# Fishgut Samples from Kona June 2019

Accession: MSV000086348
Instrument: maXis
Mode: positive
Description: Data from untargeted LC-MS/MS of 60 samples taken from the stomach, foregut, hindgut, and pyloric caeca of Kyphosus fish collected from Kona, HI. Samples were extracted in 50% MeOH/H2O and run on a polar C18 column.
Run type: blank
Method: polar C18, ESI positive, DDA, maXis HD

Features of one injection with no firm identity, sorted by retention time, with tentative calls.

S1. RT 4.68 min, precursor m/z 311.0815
92.050,15 (C6H6N+ (*c1ccc(N)cc1)) | 108.045,38 (C6H6NO+) | 109.047,3 | 127.050,4 | 141.054,5 | 154.062,10 (C6H8N3O2+ (*Nc1cc(OC)nc(OC)n1)) | 155.069,6 | 156.011,34 (C6H6NO2S+ (*S(=O)(=O)c1ccc(N)cc1)) | 156.077,100 (C6H10N3O2+ (*Nc1cc(OC)nc(OC)n1)) | 157.014,3 | 157.049,2 | 157.080,6 | 173.059,8 | 218.023,8 (C6H8N3O4S+ (*S(=O)(=O)Nc1cc(OC)nc(OC)n1)) | 230.080,4 | 245.104,11 (C12H13N4O2+ loss of H2O2S) | 311.081,15 (precursor)
Annotation: Likely Sulfadimethoxine, COc1cc(NS(=O)(=O)c2ccc(N)cc2)nc(OC)n1 (C12H14N4O4S, [M+H]+). Confidence 0.79.
Possible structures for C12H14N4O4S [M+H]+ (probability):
- Sulfadimethoxine, COc1cc(NS(=O)(=O)c2ccc(N)cc2)nc(OC)n1, p=0.79
- sulphamoprine, COc1cc(OC)nc(NS(=O)(=O)c2ccc(N)cc2)n1, p=0.09
- Sulfadoxine, COc1ncnc(NS(=O)(=O)c2ccc(N)cc2)c1OC, p=0.05
- other, p=0.07

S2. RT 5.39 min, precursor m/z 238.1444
94.066,3 | 109.065,8 (C7H9O+) | 119.086,5 (C9H11+) | 135.105,3 | 136.078,2 | 136.112,17 (C9H14N+) | 137.096,7 (C9H13O+) | 137.115,4 | 148.075,10 (C9H10NO+ loss of C4H10O2) | 149.083,2 | 150.129,5 (C10H16N+ loss of C3H4O3) | 162.090,5 | 163.101,2 | 178.123,100 (C11H16NO+ loss of C2H4O2) | 179.126,12 | 238.143,9 (precursor)
Annotation: Likely formula C13H19NO3 ([M+H]+, ion C13H20NO3+). Confidence 0.85.

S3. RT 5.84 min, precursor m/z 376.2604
125.072,2 (C6H9N2O+) | 126.056,1 (C6H8NO2+) | 208.146,5 (C13H20O2+•) | 209.129,11 (C11H17N2O2+) | 210.125,2 | 218.128,5 (C12H16N3O+) | 219.114,2 (C12H15N2O2+) | 274.190,1 | 275.178,7 | 276.179,1 | 292.203,20 (C16H26N3O2+ (*Nc1cc(NC(=O)C(C)(C)C)cc(NC(=O)C(C)(C)C)c1)) | 293.188,12 (C19H23N3+•) | 294.194,3 | 302.187,31 (C17H24N3O2+ loss of C4H10O) | 303.190,6 | 358.250,3 (C21H32N3O2+ loss of H2O) | 359.255,1 | 376.260,100 (precursor)
Annotation: Likely CC(C)(C)C(=O)Nc1cc(NC(=O)C(C)(C)C)cc(NC(=O)C(C)(C)C)c1 (C21H33N3O3, [M+H]+). Confidence 0.70.
Possible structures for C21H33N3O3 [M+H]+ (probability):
- CC(C)(C)C(=O)Nc1cc(NC(=O)C(C)(C)C)cc(NC(=O)C(C)(C)C)c1, p=0.70
- other, p=0.30

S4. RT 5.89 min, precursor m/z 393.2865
209.128,8 (C11H17N2O2+) | 292.203,12 (C16H26N3O2+) | 293.188,10 (C19H23N3+•) | 302.188,13 (C19H26O3+•) | 303.188,3 | 376.260,100 (C21H34N3O3+ loss of NH3) | 377.263,28 | 378.274,3
Annotation: [M+NH4]+ of C21H33N3O3; best candidate, uncertain: CC(C)(C)C(=O)Nc1cc(NC(=O)C(C)(C)C)cc(NC(=O)C(C)(C)C)c1. Likely class: Benzene and substituted derivatives. Confidence 0.67.
Possible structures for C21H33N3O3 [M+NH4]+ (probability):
- CC(C)(C)C(=O)Nc1cc(NC(=O)C(C)(C)C)cc(NC(=O)C(C)(C)C)c1, p=0.67
- N-[3,5-bis(2-methylbutanoylamino)phenyl]-2-methylbutanamide, CCC(C)C(=O)Nc1cc(NC(=O)C(C)CC)cc(NC(=O)C(C)CC)c1, p=0.05
- other, p=0.28

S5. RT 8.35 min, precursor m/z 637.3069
147.118,3 | 184.888,3 | 189.163,4 | 239.049,6 | 295.109,4 | 337.024,28 (C11H15O8P2+) | 338.030,4 | 393.087,41 (C15H23O8P2+) | 394.088,5 | 449.156,2 | 469.118,11 (C21H27O8P2+) | 525.178,32 | 526.181,12 | 581.243,100 (C29H43O8P2+ loss of C4H8) | 582.247,33 | 583.247,4 | 637.305,26 (precursor)
Annotation: Best ion formula, uncertain: C33H51O8P2+. Confidence 0.58.
Possible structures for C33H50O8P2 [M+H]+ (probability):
- CC(C)(C)c1ccc(OP2(=O)OCC3(CO2)COP(=O)(Oc2ccc(C(C)(C)C)cc2C(C)(C)C)OC3)c(C(C)(C)C)c1, p=0.47
- other, p=0.53

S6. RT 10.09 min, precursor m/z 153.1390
96.081,11 (C6H10N+ loss of C3H7N) | 97.076,5 (C5H9N2+ loss of C4H8) | 111.094,5 | 125.107,14 (C7H13N2+ loss of C2H4) | 153.139,100 (precursor)
Annotation: Composition C9H17N2+; not identified further. This scan alone may not settle the call. Confidence 0.98.

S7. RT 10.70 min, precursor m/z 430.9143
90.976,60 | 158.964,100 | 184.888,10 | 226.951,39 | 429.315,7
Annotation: Likely salt cluster ion: C6H6O12Na7+. Confidence 0.84.

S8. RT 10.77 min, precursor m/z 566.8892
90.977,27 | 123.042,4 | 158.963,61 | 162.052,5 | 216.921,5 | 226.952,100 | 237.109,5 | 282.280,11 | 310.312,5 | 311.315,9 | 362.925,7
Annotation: Likely salt cluster ion: C8O8F12Na5+. Confidence 0.82.

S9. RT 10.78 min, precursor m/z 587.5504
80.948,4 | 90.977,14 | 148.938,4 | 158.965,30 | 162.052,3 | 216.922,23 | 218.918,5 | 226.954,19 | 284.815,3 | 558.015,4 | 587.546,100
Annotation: Reads as inorganic or metal-containing ion. Confidence 0.80.

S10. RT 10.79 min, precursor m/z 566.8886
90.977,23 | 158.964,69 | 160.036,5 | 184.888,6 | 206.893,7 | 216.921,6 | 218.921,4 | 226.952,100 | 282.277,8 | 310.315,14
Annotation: Reads as inorganic or metal-containing ion. Confidence 0.80.

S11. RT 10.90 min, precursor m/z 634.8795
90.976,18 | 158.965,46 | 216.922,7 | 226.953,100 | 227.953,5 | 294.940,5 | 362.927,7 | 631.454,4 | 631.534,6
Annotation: Reads as inorganic or metal-containing ion. Confidence 0.80.

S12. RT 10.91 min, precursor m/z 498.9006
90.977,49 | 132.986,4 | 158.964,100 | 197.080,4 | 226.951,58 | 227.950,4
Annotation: Likely salt cluster ion: C7H3O10F6Na6+. Confidence 0.96.

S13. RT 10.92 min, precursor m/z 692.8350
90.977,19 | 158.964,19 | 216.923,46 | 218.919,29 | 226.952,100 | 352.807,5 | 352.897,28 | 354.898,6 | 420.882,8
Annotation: Reads as inorganic or metal-containing ion. Confidence 0.80.

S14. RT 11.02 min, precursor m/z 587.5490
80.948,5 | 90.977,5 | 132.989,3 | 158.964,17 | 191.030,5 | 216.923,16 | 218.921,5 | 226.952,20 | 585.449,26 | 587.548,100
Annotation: Reads as inorganic or metal-containing ion. Confidence 0.80.

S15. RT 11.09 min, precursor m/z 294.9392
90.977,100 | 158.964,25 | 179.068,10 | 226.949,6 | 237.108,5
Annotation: Reads as inorganic or metal-containing ion. Confidence 0.80.

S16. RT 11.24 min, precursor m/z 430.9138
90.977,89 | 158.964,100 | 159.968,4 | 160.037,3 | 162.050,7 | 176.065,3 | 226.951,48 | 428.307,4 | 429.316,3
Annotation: Likely salt cluster ion: C6H6O12Na7+. Confidence 0.84.

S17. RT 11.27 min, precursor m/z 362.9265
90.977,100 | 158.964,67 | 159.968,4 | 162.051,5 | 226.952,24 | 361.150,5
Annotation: Likely salt cluster ion: C5H5O10Na6+. Confidence 0.94.

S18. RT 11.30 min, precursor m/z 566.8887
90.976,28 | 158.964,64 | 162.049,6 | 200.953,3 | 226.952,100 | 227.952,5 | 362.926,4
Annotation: Reads as inorganic or metal-containing ion. Confidence 0.80.

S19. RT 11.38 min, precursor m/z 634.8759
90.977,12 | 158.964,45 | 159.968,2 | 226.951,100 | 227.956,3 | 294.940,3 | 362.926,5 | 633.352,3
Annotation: Reads as inorganic or metal-containing ion. Confidence 0.80.

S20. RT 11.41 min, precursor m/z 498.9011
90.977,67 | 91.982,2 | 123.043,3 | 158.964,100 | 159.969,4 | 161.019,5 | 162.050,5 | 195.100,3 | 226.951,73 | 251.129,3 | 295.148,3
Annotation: Likely salt cluster ion: C7H3O10F6Na6+. Confidence 0.96.

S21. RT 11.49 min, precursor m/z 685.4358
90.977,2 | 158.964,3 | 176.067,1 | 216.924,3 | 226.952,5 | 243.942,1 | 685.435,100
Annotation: Composition C42H63NaO4P+; not identified further. Another ion of the same compound would help confirm this.

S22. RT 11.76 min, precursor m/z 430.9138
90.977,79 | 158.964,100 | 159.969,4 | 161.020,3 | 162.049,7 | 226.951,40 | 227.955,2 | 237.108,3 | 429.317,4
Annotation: Likely salt cluster ion: C6H6O12Na7+. Confidence 0.84.

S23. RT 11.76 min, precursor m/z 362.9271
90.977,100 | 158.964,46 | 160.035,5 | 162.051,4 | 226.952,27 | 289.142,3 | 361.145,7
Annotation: Reads as inorganic or metal-containing ion. Confidence 0.80.

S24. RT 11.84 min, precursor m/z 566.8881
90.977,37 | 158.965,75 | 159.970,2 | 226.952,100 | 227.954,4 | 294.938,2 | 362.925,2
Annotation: Reads as inorganic or metal-containing ion. Confidence 0.80.

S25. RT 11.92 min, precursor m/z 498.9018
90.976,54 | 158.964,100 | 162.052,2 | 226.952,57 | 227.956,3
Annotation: Likely salt cluster ion: C7H3O10F6Na6+. Confidence 0.96.
